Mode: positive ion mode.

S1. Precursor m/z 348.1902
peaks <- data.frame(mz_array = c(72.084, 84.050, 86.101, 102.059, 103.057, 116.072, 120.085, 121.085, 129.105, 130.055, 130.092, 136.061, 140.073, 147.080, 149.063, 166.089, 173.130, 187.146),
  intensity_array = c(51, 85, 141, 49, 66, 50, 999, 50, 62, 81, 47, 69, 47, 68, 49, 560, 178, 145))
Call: Tentative composition C18H26N3O4+. This ion alone may not settle the call. Some main peaks are unassigned, so the spectrum may be mixed. Retention time: 46 s.

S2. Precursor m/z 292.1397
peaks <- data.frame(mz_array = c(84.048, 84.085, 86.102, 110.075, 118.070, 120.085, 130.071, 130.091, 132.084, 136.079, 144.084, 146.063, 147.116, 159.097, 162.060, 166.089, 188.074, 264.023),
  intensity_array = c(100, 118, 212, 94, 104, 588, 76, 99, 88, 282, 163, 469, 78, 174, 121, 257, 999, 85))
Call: Tentative composition C12H22NO7+. This spectrum alone may not be enough to confirm it. Some main peaks are unassigned, so the spectrum may be mixed. Retention time: 155 s.

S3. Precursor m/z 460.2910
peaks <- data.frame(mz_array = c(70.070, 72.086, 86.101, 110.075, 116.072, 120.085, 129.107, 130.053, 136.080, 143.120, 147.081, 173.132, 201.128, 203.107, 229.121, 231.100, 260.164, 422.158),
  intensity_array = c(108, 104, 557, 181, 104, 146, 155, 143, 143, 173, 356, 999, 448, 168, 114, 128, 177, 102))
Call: Unknown. Retention time: 190 s.

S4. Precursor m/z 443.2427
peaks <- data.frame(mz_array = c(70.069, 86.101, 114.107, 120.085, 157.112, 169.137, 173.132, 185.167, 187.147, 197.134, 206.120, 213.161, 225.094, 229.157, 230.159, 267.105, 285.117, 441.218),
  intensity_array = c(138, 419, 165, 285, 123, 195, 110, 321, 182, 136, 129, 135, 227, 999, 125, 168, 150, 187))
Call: Unassigned. Retention time: 222 s.

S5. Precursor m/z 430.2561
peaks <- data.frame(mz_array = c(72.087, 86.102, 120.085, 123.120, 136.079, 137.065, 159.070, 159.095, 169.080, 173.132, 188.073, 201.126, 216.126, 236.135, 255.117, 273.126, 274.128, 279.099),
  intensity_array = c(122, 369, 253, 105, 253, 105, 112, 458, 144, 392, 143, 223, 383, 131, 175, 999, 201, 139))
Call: Unassigned. Retention time: 224 s.

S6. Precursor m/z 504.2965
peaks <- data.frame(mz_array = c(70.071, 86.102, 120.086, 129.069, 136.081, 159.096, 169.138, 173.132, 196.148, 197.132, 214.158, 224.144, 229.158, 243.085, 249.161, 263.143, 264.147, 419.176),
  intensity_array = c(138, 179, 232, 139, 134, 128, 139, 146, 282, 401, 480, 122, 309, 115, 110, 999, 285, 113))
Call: Not annotated. Retention time: 229 s.

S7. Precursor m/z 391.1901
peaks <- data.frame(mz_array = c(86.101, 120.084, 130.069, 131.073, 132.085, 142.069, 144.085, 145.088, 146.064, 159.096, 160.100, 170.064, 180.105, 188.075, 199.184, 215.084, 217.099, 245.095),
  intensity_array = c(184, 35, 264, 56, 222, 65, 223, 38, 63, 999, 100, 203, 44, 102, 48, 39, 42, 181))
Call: Ranked ion formulas (unconfirmed): C17H31N2O6S+, score 0.10. Retention time: 231 s.

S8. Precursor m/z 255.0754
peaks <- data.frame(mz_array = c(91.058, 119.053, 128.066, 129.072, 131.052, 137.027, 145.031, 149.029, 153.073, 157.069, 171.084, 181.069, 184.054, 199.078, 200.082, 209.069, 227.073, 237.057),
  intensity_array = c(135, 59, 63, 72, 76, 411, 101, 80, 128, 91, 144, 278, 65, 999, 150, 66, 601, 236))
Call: Ranked ion formulas (unconfirmed): C14H11N2O3+, score 0.30. Retention time: 251 s.

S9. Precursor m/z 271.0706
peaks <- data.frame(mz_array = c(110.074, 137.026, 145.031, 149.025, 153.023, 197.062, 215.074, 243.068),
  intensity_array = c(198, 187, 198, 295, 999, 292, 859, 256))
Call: Unassigned. Retention time: 278 s.

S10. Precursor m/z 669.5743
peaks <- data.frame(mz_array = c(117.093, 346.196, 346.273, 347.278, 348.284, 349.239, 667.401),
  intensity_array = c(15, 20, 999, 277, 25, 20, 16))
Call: Ranked ion formulas (unconfirmed): C40H77O7+, score 0.09. Retention time: 441 s.

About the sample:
Sample origin: Mus musculus
Acquired on: impact
Preparation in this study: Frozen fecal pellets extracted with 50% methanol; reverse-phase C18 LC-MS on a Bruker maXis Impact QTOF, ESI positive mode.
Health: Chagas disease (infected)
Latitude and longitude as deposited: 32.84 N, 117.26 W
Material: feces
Infection phase: post
Extract: 50% methanol
Treatment: Trypanosoma cruzi infection (CL+Luc)
Time: day 3 post-infection
Method: LC-MS C18 positive ESI, maXis Impact
Tags: Chagas, fecal, Trypanosoma cruzi
MassIVE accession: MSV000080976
